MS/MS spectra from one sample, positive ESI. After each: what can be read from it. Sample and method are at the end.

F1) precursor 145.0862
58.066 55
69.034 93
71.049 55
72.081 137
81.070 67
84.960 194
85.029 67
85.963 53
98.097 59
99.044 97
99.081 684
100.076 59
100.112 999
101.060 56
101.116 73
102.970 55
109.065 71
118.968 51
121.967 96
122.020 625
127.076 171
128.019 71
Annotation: Ion C7H13O3+, likely [M+H]+ of C7H12O3; structure open. Some main peaks are unassigned, so the spectrum may be mixed. Eluted at 1.8 min.

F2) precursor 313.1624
123.042 338 C5H8NaO2+
138.066 63
181.084 999 C8H14NaO3+
182.087 130
183.063 243 C7H12NaO4+
195.100 169 C9H16NaO3+
313.162 308 precursor
Annotation: Ion C14H26NaO6+, likely [M+Na]+ of C14H26O6; structure open. Confidence 0.88. Eluted at 1.8 min.

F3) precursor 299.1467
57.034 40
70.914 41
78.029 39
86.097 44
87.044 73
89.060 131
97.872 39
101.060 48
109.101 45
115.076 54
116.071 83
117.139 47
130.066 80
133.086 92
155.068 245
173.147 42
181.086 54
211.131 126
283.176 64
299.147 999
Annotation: By mass alone: 130.066 C9H8N+, 117.139 C6H17N2+, 116.071 C5H10NO2+, 115.076 C6H11O2+, 109.101 C8H13+, 89.060 C4H9O2+, 87.044 C4H7O2+, 86.097 C5H12N+, 57.034 C3H5O+. Formula candidates: C11H19N6O4+, score 0.28. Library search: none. Eluted at 1.8 min.

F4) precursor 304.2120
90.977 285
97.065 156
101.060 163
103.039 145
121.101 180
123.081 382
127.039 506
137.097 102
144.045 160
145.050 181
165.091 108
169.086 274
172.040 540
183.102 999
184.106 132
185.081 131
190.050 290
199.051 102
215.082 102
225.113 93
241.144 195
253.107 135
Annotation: Ion formula probably C15H30NO5+. This scan alone may not settle the call. Some main peaks are unassigned, so the spectrum may be mixed. Eluted at 1.8 min.

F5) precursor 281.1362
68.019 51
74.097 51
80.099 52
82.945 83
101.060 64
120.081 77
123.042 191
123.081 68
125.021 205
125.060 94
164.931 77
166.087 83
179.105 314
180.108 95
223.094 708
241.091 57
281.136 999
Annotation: By mass alone: 125.060 C7H9O2+, 120.081 C8H10N+, 74.097 C4H12N+. No formula scored well. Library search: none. Eluted at 1.8 min.

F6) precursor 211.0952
70.065 82
81.070 82 C6H9+
88.076 123
89.060 81 C4H9O2+
93.070 73 C7H9+
95.086 141 C7H11+
97.065 124 C6H9O+
107.086 292 C8H11+
109.065 491 C7H9O+
111.044 178 C6H7O2+
111.081 106 C7H11O+
123.042 743 C5H8NaO2+
123.081 294
133.065 142 C9H9O+
135.081 97 C9H11O+
151.076 578 C9H11O2+
151.112 108
153.055 999
153.091 197 C9H13O2+
165.091 429
169.098 74
211.095 302 precursor
Annotation: Ion formula probably C9H16NaO4+. This spectrum alone may not be enough to confirm it. Confidence 0.55. Eluted at 1.9 min.

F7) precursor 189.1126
59.050 199 C3H7O+
85.065 213 C5H9O+
95.086 44 C7H11+
101.060 49 C5H9O2+
109.065 161 C7H9O+
113.060 189 C6H9O2+
127.076 999 C7H11O2+
137.060 68 C8H9O2+
155.070 882 C8H11O3+
162.055 218
173.081 517 C8H13O4+
Annotation: Composition C9H17O4+; not identified further. This scan alone may not settle the call. Confidence 0.95. Eluted at 1.9 min.

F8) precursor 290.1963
74.097 194
93.070 198 C7H9+
95.049 333 C6H7O+
95.086 277 C7H11+
97.065 684 C6H9O+
99.044 333 C5H7O2+
101.060 999 C5H9O2+
109.065 474 C7H9O+
111.081 221 C7H11O+
113.060 471 C6H9O2+
115.076 268 C6H11O2+
121.102 180
123.081 835
127.039 410 C6H7O3+
129.055 244 C6H9O3+
137.060 200 C8H9O2+
151.076 214 C9H11O2+
153.092 198 C9H13O2+
169.086 248
193.123 260 C12H17O2+
213.113 227 C11H17O4+
239.128 257
Annotation: Ion C14H28NO5+, likely [M+NH4]+ of C14H24O5; structure open. Confidence 0.83. Eluted at 1.9 min.

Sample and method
Species: Mus musculus
Instrument: Q Exactive
Treatment: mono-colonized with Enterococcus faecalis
Material: feces
Data set: Mono-Colonized GF Reporter Mice
